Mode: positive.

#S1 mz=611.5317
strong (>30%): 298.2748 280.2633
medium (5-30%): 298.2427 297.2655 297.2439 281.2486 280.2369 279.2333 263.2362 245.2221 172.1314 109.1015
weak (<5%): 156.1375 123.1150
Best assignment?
Ion formula probably C36H71N2O5+. Another ion of the same compound would help confirm this. Confidence 0.62. Eluted at 7.5 min.

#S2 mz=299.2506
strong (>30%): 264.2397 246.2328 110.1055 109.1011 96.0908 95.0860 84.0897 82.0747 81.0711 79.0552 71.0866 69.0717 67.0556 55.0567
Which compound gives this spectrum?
Fragments with one fitting formula: 95.0860 C7H11+, 81.0711 C6H9+, 79.0552 C6H7+, 71.0866 C5H11+, 67.0556 C5H7+. Candidate ion formulas, none certain: C20H31N2+, score 0.13. Eluted at 7.5 min.

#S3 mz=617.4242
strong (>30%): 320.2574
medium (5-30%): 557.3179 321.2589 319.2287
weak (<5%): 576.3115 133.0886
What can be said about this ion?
[M+H]+ of C33H60O10; a weak lead is Nonoxynol-9, CCCCCCCCCc1ccc(OCCOCCOCCOCCOCCOCCOCCOCCOCCO)cc1 or something close to it. Another ion of the same compound would help confirm this. Confidence 0.55. Eluted at 7.6 min.

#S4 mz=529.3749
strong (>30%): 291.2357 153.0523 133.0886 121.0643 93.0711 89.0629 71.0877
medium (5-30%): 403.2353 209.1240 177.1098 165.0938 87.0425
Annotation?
The ion is C29H53O8+. Another ion of the same compound would help confirm this. Eluted at 7.6 min.

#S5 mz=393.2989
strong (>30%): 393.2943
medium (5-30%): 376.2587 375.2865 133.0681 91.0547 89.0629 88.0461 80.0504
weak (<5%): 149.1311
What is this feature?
Mass differences fit H2O to 375.2865. Fragments with one fitting formula: 91.0547 C7H7+, 80.0504 C5H6N+. Commonly read as 91.0547 (benzyl or tropylium), though other structures fit. Eluted at 7.8 min.

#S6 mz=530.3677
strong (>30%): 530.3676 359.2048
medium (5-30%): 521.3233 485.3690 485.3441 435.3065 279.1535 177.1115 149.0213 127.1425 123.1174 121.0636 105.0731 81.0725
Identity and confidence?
Mass differences fit CH3NO to 485.3441. Fragments with one fitting formula: 123.1174 C9H15+. Eluted at 7.8 min.

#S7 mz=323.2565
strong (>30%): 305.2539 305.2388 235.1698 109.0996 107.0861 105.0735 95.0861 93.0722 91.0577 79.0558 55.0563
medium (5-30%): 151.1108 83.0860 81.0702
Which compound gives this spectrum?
The ion is C20H35O3+. Much of the strong signal is not assigned to this ion. Eluted at 7.9 min.

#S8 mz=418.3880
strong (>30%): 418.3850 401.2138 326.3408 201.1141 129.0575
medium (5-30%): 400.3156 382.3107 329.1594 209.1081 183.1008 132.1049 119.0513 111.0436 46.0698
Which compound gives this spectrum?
Candidate ion formulas, none certain: C24H52NO4+, score 0.25. Eluted at 7.9 min.

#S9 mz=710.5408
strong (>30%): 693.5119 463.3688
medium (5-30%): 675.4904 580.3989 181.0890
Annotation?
Mass differences fit NH3 to 693.5119. Candidate ion formulas, none certain: C44H72NO6+, score 0.14. Eluted at 7.9 min.

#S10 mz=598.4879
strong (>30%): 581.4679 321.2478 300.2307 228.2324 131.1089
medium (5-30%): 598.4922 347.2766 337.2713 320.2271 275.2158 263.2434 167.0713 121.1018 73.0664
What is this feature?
Fragments with one fitting formula: 121.1018 C9H13+, 73.0664 C4H9O+. Eluted at 8.0 min.

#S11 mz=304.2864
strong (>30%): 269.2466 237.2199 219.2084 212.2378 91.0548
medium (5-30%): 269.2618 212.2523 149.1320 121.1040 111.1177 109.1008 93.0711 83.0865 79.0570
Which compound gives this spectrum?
Main product ions: 269.2466 C17H33O2+, 237.2199 C16H29O+, 212.2378 C14H30N+, 91.0548 C7H7+. Ion formula probably C17H38NO3+. Confidence 0.51. Eluted at 8.0 min.

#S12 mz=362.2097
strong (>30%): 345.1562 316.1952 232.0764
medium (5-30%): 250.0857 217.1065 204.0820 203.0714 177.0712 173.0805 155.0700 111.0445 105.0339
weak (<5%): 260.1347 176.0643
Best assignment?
Fragments: 250.0857 C16H12NO2+, 232.0764 C16H10NO+, 204.0820 C15H10N+, 105.0339 C7H5O+. [M+H]+ of C24H27NO2; best candidate, uncertain: Octocrylene, CCCCC(CC)COC(=O)C(C#N)=C(c1ccccc1)c1ccccc1. Confidence 0.57. Eluted at 8.1 min.
Candidates for C24H27NO2 [M+H]+, with the chance of each: Octocrylene, CCCCC(CC)COC(=O)C(C#N)=C(c1ccccc1)c1ccccc1 (57%) | none of these (43%)

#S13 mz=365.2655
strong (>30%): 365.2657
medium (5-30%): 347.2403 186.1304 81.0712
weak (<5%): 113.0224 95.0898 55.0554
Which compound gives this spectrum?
Fragments with one fitting formula: 81.0712 C6H9+, 55.0554 C4H7+. Eluted at 8.1 min.

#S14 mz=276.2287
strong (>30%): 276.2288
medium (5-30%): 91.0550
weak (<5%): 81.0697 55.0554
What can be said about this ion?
A weak lead: FA 16:1 amide, C16H31NO, [M+Na]+. Another ion of the same compound would help confirm this. Confidence 0.63. Eluted at 8.1 min.

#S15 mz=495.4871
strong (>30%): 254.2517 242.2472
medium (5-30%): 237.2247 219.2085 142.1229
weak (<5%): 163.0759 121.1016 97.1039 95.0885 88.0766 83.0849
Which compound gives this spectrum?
Fragment formulas: 242.2472 C15H32NO+, 219.2085 C11H27N2O2+, 142.1229 C8H16NO+. Ion formula probably C31H63N2O2+. Confidence 0.80. Eluted at 8.3 min.
Candidates for C31H62N2O2 [M+H]+, with the chance of each: N-[(pentadecanoylamino)methyl]pentadecanamide, CCCCCCCCCCCCCCC(=O)NCNC(=O)CCCCCCCCCCCCCC (24%) | none of these (76%)

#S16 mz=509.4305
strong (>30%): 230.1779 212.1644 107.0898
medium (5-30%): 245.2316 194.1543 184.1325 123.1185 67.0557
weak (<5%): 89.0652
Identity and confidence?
Fragments with one fitting formula: 123.1185 C9H15+, 67.0557 C5H7+. Eluted at 8.4 min.

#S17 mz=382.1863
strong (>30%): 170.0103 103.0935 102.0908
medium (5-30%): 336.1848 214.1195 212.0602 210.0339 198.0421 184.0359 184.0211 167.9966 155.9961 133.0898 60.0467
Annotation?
Unassigned. Eluted at 8.4 min.

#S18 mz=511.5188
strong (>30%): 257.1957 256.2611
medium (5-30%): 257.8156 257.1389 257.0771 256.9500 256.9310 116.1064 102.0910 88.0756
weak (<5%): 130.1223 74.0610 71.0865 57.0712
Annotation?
The ion is C32H67N2O2+. Another ion of the same compound would help confirm this. Eluted at 8.7 min.

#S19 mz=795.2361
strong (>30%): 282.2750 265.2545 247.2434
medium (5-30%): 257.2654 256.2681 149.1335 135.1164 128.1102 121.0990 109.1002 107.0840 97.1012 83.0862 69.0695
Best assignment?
Fragments with one fitting formula: 149.1335 C11H17+, 97.1012 C7H13+, 83.0862 C6H11+, 69.0695 C5H9+. Eluted at 8.7 min.

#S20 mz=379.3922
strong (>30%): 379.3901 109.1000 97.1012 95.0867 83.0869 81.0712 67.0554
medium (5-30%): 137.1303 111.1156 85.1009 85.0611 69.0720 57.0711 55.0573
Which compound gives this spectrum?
Fragments with one fitting formula: 111.1156 C8H15+, 97.1012 C7H13+, 95.0867 C7H11+, 85.1009 C6H13+, 83.0869 C6H11+, 81.0712 C6H9+, 67.0554 C5H7+, 57.0711 C4H9+. Candidate ion formulas, none certain: C26H51O+, score 0.84. Eluted at 8.9 min.

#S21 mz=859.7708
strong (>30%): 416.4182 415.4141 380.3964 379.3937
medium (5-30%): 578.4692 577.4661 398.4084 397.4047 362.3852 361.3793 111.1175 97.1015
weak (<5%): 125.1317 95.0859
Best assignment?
Fragments with one fitting formula: 111.1175 C8H15+, 97.1015 C7H13+. Eluted at 8.9 min.

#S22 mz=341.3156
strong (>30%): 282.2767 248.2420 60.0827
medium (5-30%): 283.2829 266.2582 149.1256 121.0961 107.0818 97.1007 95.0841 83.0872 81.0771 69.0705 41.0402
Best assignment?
Fragments with one fitting formula: 121.0961 C4H13N2O2+, 97.1007 C7H13+, 83.0872 C6H11+, 69.0705 C5H9+, 41.0402 C3H5+. Eluted at 9.0 min.

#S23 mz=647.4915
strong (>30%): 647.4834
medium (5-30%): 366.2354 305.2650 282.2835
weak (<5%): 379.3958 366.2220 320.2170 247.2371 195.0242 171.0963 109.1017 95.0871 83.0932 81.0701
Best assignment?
Fragments with one fitting formula: 109.1017 C8H13+, 95.0871 C7H11+, 81.0701 C6H9+. Eluted at 9.0 min.

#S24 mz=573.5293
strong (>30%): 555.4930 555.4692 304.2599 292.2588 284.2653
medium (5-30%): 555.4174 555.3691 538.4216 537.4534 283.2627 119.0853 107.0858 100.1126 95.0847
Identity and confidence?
Ion formula probably C35H70N2NaO2+. Another ion of the same compound would help confirm this. Eluted at 9.1 min.

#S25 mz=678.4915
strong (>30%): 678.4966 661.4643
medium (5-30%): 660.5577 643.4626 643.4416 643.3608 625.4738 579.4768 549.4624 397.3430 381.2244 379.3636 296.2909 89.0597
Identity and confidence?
Mass differences fit NH3 to 661.4643. Fragments with one fitting formula: 89.0597 C4H9O2+. Commonly read as 89.0597 (polyethylene glycol unit), though other structures fit. Eluted at 9.1 min.

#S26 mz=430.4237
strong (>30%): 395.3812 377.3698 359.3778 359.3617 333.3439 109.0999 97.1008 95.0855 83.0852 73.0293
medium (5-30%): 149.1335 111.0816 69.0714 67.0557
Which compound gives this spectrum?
Fragments with one fitting formula: 149.1335 C11H17+, 97.1008 C7H13+, 83.0852 C6H11+, 73.0293 C3H5O2+, 69.0714 C5H9+, 67.0557 C5H7+. Eluted at 9.3 min.

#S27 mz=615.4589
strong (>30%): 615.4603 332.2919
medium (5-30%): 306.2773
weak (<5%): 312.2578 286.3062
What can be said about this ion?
Ion formula probably C36H64NaO6+. Another ion of the same compound would help confirm this. Confidence 0.81. Eluted at 9.4 min.

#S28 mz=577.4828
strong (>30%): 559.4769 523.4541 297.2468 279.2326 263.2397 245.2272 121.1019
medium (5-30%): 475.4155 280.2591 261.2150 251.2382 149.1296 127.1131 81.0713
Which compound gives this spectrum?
Mass differences fit H2O to 559.4769, 3 H2O to 523.4541. Ion formula probably C36H65O5+. Confidence 0.89. Eluted at 9.5 min.

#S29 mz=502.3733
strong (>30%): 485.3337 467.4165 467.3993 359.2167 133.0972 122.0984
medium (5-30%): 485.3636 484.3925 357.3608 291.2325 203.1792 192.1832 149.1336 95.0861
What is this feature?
Fragments with one fitting formula: 149.1336 C11H17+, 95.0861 C7H11+. Eluted at 9.7 min.

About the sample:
Source given for the study: unidentified soil organisms
MS platform: TripleTOF 5600
Study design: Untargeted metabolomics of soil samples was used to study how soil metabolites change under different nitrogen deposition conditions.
Material: soil
Method: positive mode, TripleTOF 5600
Title: Nitrogen deposition soil samples
